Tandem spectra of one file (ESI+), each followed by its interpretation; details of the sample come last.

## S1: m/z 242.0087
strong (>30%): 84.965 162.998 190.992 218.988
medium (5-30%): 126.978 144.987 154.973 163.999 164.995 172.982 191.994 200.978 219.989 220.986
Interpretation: Likely inorganic or metal-containing ion. Retention time: 0.3 min.

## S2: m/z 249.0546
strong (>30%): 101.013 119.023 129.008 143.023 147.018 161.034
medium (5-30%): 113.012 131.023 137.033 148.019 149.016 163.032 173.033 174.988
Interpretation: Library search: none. Candidate ion formulas, none certain: C8H13N2O5S+ 0.26. Retention time: 0.3 min.

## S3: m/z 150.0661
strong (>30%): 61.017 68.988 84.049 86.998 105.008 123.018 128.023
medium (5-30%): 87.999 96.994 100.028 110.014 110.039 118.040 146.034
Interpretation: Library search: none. No formula scored well. Losses from the precursor: CH4O to 118.040, C2H7N to 105.008. Retention time: 0.3 min.

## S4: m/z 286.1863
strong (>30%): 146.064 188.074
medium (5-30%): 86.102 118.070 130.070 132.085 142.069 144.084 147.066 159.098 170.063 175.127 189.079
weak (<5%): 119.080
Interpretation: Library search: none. Candidate ion formulas, none certain: C15H28NO2S+ 0.50. Retention time: 1.4 min.

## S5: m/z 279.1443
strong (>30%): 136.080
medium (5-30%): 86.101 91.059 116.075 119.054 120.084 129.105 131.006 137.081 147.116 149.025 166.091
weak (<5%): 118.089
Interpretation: Ion formula probably C12H23O7+. This spectrum alone may not be enough to confirm it. Much of the strong signal is not assigned to this ion. Retention time: 2.1 min.

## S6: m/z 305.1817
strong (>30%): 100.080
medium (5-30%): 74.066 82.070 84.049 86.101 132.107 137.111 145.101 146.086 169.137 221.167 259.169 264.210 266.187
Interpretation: Ion formula probably C14H26NO6+. The selected precursor is its M+1 isotope peak. Retention time: 2.5 min.

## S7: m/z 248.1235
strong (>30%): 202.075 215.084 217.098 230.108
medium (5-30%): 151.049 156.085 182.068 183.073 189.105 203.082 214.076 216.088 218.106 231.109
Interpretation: Likely metal adduct ion. Retention time: 2.6 min.

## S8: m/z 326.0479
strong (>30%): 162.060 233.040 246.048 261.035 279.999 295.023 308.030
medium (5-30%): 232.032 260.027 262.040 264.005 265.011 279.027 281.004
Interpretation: Likely metal adduct ion. Retention time: 2.8 min.

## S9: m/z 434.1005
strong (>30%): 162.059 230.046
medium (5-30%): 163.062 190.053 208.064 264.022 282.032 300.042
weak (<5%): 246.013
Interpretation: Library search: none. Candidate ion formulas, none certain: C15H21N3O10P+ 0.10. Retention time: 2.8 min.

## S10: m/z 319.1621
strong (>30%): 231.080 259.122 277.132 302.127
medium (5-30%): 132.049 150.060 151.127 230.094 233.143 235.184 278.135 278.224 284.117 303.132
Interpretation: Likely metal adduct ion. Retention time: 2.9 min.

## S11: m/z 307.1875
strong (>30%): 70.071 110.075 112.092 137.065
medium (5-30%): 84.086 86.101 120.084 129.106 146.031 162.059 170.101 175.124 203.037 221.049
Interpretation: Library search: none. No formula scored well. Retention time: 3.0 min.

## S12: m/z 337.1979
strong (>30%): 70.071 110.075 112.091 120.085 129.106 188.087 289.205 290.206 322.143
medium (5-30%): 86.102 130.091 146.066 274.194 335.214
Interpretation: Reads as calcium adduct ion (CaC14H35NO3S+). Retention time: 3.1 min.

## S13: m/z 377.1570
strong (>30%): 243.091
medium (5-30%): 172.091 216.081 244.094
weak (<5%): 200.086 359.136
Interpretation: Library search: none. Candidate ion formulas, none certain: C15H25N2O9+ 0.17. Retention time: 3.2 min.

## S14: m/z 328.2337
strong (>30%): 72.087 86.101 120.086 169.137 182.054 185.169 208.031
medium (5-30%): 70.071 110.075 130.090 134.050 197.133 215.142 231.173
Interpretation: Ion formula probably C14H34NO7+. This spectrum alone may not be enough to confirm it. Much of the strong signal is not assigned to this ion. Retention time: 3.2 min.

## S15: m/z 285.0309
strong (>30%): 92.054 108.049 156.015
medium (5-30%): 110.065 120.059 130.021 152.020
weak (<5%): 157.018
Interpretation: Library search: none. Candidate ion formulas, none certain: C7H14N2O6PS+ 0.09. Retention time: 3.5 min.

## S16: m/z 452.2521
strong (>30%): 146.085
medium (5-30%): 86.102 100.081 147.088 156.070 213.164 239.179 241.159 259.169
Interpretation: Ion formula probably C20H38NO10+. This spectrum alone may not be enough to confirm it. Much of the strong signal is not assigned to this ion. Retention time: 3.6 min.

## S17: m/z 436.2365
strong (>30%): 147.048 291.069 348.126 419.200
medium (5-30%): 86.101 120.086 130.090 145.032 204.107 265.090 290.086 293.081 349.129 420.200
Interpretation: Ion formula probably C19H30N7O5+. This spectrum alone may not be enough to confirm it. Retention time: 3.7 min.

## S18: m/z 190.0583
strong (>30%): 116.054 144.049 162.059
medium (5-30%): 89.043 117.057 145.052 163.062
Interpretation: Reads as aluminium adduct ion (AlC10H11O2+). Retention time: 3.7 min.

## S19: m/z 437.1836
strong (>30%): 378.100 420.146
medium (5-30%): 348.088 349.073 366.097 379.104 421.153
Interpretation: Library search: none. Candidate ion formulas, none certain: C23H25N4O5+ 0.44. Retention time: 4.0 min.

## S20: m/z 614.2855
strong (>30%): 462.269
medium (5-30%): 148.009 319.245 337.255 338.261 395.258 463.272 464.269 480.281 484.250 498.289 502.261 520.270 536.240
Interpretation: Ion formula probably C26H49N2O10S2+. The selected precursor is its M+1 isotope peak. Retention time: 4.2 min.

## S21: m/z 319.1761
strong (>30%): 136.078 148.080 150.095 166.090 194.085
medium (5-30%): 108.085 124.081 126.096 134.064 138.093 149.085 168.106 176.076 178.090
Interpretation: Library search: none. No formula scored well. Retention time: 4.2 min.

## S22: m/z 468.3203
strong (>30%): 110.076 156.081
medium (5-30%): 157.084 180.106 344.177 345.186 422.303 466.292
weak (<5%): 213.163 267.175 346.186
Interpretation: Tentatively CCC=CCC=CCC=CCC=CCC=CCCCCCC(=O)NC(Cc1ncc[nH]1)C(=O)O or a related isomer (C28H41N3O3, [M+H]+). This scan alone may not settle the call. Retention time: 4.2 min.
Ranked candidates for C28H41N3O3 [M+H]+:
18% CCC=CCC=CCC=CCC=CCC=CCCCCCC(=O)NC(Cc1ncc[nH]1)C(=O)O
82% none of these
Fragment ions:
267.175 = C19H23O+
213.163 = C11H21N2O2+
156.081 = C11H10N+

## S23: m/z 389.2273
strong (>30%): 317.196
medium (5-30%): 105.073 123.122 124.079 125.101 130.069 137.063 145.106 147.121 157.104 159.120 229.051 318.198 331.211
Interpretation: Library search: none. Candidate ion formulas, none certain: C22H33N2O2S+ 0.08. Retention time: 4.3 min.

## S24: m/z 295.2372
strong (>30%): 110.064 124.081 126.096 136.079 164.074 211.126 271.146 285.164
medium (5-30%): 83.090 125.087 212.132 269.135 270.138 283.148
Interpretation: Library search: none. No formula scored well. Retention time: 4.4 min.

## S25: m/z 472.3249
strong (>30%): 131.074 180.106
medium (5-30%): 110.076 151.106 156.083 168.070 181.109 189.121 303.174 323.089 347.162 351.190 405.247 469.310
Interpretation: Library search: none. No formula scored well. Small ions: 156.083 C11H10N+. Retention time: 4.4 min.

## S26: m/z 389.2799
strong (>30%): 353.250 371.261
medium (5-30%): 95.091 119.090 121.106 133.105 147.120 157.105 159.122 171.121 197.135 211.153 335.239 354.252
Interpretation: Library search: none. No formula scored well. Retention time: 4.5 min.

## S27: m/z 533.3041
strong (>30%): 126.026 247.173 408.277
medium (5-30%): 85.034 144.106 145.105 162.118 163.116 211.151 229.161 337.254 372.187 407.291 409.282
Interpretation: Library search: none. No formula scored well. Retention time: 4.6 min.

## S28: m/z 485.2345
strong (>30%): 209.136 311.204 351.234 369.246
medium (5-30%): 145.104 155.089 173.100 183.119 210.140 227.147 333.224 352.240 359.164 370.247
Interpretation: Ion formula probably C24H38O8P+. Much of the strong signal is not assigned to this ion. Retention time: 4.6 min.

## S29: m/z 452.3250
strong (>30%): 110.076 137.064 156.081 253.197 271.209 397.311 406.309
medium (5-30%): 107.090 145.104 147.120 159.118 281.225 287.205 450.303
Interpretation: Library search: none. No formula scored well. Small ions: 159.118 C12H15+. Retention time: 4.6 min.

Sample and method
Organism or sample type: Mus musculus
Acquired on: impact
Preparation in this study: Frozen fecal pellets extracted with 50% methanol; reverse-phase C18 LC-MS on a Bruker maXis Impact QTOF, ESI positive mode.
Extract: 50% methanol
Treatment: Trypanosoma cruzi infection (CL+Luc)
Health: Chagas disease (infected)
Material: feces
Infection phase: post
Latitude and longitude as deposited: 32.84 N, 117.26 W
Method: LC-MS C18 positive ESI, maXis Impact
Time: day 49 post-infection
